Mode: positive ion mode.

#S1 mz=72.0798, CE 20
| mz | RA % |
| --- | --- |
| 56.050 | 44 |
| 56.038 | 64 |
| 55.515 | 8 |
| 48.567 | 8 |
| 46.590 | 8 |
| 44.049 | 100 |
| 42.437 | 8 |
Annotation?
Neutral losses: C2H4 to 44.049. Main product ions: 56.050 C3H6N+, 44.049 C2H6N+. Best ion formula, uncertain: C4H10N+. Confidence 0.64. tR 2.5 min.
Structure candidates for C4H9N [M+H]+, most likely first: 24% Pyrrolidine, C1CCNC1 | 76% not listed

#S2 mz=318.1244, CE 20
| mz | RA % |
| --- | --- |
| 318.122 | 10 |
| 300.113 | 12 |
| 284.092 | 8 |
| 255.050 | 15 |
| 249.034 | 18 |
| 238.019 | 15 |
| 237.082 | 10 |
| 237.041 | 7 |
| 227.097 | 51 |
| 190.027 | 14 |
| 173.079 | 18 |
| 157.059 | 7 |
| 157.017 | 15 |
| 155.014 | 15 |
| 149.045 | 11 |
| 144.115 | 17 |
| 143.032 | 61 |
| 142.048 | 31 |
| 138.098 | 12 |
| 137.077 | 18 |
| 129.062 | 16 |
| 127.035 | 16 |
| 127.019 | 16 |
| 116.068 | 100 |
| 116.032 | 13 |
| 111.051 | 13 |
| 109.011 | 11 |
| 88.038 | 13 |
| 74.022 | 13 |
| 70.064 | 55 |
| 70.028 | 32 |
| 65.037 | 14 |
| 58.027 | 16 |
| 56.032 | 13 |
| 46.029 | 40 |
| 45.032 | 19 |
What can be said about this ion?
Neutral losses: H2O to 300.113. Small ions: 116.068 C5H10NO2+, 88.038 C3H6NO2+, 74.022 C2H4NO2+, 70.064 C4H8N+, 70.028 C3H4NO+, 58.027 C2H4NO+, 45.032 C2H5O+. Commonly read as 70.064 (proline immonium), though other structures fit. No confident formula. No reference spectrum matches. tR 2.5 min.

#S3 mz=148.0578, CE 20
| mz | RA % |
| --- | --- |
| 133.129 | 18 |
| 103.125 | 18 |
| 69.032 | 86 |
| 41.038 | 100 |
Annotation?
The ion is C5H10NO4+. This scan alone may not settle the call. Confidence 0.94. The spectrum may be mixed. tR 3.3 min.

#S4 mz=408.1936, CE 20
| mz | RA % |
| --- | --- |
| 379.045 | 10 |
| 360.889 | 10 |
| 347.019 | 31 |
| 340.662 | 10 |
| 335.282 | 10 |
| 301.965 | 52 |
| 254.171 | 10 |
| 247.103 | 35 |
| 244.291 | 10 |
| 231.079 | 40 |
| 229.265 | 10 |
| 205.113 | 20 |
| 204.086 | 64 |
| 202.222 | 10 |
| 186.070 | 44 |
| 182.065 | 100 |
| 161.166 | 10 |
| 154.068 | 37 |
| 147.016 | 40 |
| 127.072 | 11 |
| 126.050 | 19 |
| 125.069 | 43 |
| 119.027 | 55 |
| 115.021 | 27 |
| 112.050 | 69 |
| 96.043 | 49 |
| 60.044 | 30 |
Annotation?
Neutral losses: C8H13NO5 to 205.113. Small ions: 161.166 C8H21N2O+, 60.044 C2H6NO+. No confident formula. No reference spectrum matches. tR 3.5 min.

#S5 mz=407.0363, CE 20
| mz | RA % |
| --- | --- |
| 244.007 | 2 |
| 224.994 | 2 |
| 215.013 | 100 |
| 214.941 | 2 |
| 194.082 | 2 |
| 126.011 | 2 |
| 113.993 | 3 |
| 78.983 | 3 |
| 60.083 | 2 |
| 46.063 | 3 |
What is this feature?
[2M+Na]+ of C6H8O7; best candidate, uncertain: Citric acid, O=C(O)CC(O)(CC(=O)O)C(=O)O. Class: Carboxylic acids and derivatives. This ion alone may not settle the call. Confidence 0.51. tR 2.4 min.

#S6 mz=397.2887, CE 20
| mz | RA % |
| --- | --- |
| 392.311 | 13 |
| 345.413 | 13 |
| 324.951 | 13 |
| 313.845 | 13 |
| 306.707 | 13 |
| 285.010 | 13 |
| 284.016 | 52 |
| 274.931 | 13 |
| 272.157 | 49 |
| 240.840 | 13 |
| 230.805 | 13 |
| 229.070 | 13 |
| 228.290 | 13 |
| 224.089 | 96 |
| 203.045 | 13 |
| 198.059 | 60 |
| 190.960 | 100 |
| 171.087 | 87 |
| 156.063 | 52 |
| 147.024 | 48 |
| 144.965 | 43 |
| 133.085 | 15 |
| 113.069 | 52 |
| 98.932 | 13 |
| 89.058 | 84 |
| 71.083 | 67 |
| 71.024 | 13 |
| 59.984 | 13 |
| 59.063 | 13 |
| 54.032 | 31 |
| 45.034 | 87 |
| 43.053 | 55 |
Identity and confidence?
Small ions: 89.058 C4H9O2+, 71.083 C5H11+, 71.024 C2H3N2O+, 54.032 C3H4N+, 45.034 C2H5O+, 43.053 C3H7+. Commonly read as 89.058 (polyethylene glycol unit), though other structures fit. No confident formula. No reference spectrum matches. tR 3.3 min.

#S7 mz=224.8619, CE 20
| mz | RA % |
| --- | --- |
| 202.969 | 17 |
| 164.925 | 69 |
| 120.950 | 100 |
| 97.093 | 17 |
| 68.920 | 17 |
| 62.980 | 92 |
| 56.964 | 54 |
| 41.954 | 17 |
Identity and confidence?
Reads as inorganic or metal-containing ion. Confidence 0.65. tR 1.0 min.

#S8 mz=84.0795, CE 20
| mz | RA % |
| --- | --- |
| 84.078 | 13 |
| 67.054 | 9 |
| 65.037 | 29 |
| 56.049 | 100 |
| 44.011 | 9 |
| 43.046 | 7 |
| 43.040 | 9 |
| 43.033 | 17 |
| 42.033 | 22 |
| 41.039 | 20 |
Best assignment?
Neutral losses: C2H4 to 56.049, C3H6 to 42.033. Main product ions: 56.049 C3H6N+, 42.033 C2H4N+, 41.039 C3H5+. Ion C5H10N+, likely [M+H]+ of C5H9N; structure open. Confidence 0.73. tR 2.2 min.

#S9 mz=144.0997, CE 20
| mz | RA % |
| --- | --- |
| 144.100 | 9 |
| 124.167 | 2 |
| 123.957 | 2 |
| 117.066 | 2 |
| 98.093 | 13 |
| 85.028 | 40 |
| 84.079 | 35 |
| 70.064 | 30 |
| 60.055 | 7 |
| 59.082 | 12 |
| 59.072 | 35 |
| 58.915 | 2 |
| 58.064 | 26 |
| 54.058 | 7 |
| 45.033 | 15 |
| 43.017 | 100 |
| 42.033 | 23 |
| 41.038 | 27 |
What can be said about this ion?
Neutral losses: C3H9N to 85.028, C2H4O2 to 84.079. Main product ions: 85.028 C4H5O2+, 84.079 C5H10N+, 70.064 C4H8N+, 58.064 C3H8N+, 43.017 C2H3O+, 41.038 C3H5+. Best ion formula, uncertain: C7H14NO2+. Confidence 0.80. tR 1.8 min.

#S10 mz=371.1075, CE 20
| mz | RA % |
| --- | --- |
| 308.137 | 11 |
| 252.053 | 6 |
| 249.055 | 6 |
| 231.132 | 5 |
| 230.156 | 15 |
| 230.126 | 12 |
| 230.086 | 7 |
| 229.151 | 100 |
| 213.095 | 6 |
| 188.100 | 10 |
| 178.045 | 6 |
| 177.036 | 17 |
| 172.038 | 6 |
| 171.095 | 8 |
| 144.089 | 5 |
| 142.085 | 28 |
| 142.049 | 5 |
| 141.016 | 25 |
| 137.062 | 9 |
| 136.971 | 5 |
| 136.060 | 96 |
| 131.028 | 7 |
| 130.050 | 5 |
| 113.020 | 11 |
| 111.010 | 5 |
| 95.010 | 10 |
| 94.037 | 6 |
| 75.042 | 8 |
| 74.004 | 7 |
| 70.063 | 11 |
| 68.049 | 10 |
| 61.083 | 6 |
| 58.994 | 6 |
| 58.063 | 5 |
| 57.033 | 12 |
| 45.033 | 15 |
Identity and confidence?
Small ions: 75.042 C3H7O2+, 70.063 C4H8N+, 57.033 C3H5O+, 45.033 C2H5O+. No confident formula. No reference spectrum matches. tR 2.1 min.

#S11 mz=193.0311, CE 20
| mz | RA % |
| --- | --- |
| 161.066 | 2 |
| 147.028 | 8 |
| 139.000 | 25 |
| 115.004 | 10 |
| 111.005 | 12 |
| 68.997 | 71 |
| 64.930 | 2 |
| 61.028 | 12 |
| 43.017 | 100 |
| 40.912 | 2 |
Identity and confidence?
Neutral losses: 3 H2O to 139.000. Fragment formulas: 68.997 C3HO2+, 43.017 C2H3O+. [M+H]+ of C6H8O7; best candidate, uncertain: Citric acid, O=C(O)CC(O)(CC(=O)O)C(=O)O. Class: Carboxylic acids and derivatives. Confidence 0.55. tR 2.2 min.
Structure candidates for C6H8O7 [M+H]+, most likely first: 55% Citric acid, O=C(O)CC(O)(CC(=O)O)C(=O)O | 8% 2-[(3R)-3,5,5-trihydroxy-2-oxooxolan-3-yl]acetic acid, O=C(O)CC1(O)CC(O)(O)OC1=O | 8% 2-(dioxiran-3-ylmethyl)-2-hydroxybutanedioic acid, O=C(O)CC(O)(CC1OO1)C(=O)O | 4% 2-(1-hydroperoxyethenyl)-2-hydroxybutanedioic acid, C=C(OO)C(O)(CC(=O)O)C(=O)O | 25% not listed

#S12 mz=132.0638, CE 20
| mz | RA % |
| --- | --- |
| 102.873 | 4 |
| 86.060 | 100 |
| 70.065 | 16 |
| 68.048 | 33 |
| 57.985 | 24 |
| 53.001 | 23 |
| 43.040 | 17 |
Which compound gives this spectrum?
Neutral losses: CH2O2 to 86.060, CH2O2 + H2O to 68.048. Main product ions: 86.060 C4H8NO+, 70.065 C4H8N+, 68.048 C4H6N+, 53.001 C3HO+. [M+H]+ of C5H9NO3; best candidate, uncertain: 4-hydroxyproline, O=C(O)C1CC(O)CN1. Class: Carboxylic acids and derivatives. Confidence 0.52. tR 1.4 min.
Structure candidates for C5H9NO3 [M+H]+, most likely first: 52% 4-hydroxyproline, O=C(O)C1CC(O)CN1 | 48% not listed

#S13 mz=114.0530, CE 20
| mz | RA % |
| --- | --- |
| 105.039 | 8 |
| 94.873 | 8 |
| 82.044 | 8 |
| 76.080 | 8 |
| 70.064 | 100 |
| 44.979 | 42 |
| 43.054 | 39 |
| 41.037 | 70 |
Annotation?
Neutral losses: CO2 to 70.064. Main product ions: 70.064 C4H8N+, 43.054 C3H7+, 41.037 C3H5+. Best ion formula, uncertain: C5H8NO2+. Confidence 0.67. tR 2.8 min.
Structure candidates for C5H7NO2 [M+H]+, most likely first: 26% 3,4-Dihydro-2H-pyrrole-5-carboxylic acid, O=C(O)C1=NCCC1 | 3% 5-ethenyl-1,3-oxazolidin-2-one, C=CC1CNC(=O)O1 | 71% not listed

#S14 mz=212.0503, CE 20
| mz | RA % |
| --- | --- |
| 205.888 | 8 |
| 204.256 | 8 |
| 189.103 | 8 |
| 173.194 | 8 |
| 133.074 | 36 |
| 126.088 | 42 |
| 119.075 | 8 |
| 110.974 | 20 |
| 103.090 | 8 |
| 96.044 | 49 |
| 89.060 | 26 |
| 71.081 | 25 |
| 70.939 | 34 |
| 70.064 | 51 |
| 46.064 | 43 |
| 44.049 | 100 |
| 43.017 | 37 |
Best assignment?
Best ion formula, uncertain: C7H11NNaO5+. This ion alone may not settle the call. Confidence 0.82. tR 2.8 min.

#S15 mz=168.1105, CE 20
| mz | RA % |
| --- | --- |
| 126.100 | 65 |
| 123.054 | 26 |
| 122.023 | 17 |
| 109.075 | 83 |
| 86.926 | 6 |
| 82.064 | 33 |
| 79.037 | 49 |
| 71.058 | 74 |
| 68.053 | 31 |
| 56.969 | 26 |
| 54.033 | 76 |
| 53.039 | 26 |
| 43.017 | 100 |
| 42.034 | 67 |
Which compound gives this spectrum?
Neutral losses: C2H2O to 126.100, C2H7N to 123.054. Ion C8H14N3O+, likely [M+H]+ of C8H13N3O; structure open. This scan alone may not settle the call. Confidence 0.77. tR 1.9 min.
Structure candidates for C8H13N3O [M+H]+, most likely first: 12% N-[2-(1-methylimidazol-4-yl)ethyl]acetamide, CC(=O)NCCc1cn(C)cn1 | 5% CC(=O)NN=C1C=CN(C)CC1 (in silico) | 83% not listed

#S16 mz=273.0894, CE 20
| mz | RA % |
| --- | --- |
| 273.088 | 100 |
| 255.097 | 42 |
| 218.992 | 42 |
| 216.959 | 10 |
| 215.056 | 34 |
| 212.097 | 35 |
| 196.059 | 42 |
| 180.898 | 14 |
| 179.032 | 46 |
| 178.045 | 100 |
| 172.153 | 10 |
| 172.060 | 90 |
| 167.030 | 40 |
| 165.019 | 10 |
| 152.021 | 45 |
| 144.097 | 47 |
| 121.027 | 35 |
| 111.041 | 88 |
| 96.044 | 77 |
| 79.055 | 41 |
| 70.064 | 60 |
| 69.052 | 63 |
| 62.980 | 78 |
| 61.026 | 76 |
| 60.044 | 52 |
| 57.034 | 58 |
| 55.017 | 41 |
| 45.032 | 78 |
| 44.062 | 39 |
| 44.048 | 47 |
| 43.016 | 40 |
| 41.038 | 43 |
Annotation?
Small ions: 79.055 C6H7+, 70.064 C4H8N+, 60.044 C2H6NO+, 57.034 C3H5O+, 55.017 C3H3O+, 45.032 C2H5O+, 44.048 C2H6N+, 41.038 C3H5+. Commonly read as 70.064 (proline immonium), though other structures fit. No confident formula. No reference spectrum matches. tR 1.3 min.

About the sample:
Source: Homo sapiens
MS platform: Bruker TIMS tof MS
Preparation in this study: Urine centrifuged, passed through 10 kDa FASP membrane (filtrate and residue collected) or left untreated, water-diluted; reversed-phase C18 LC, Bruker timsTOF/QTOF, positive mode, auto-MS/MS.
Extract: untreated raw urine
Material: urine
This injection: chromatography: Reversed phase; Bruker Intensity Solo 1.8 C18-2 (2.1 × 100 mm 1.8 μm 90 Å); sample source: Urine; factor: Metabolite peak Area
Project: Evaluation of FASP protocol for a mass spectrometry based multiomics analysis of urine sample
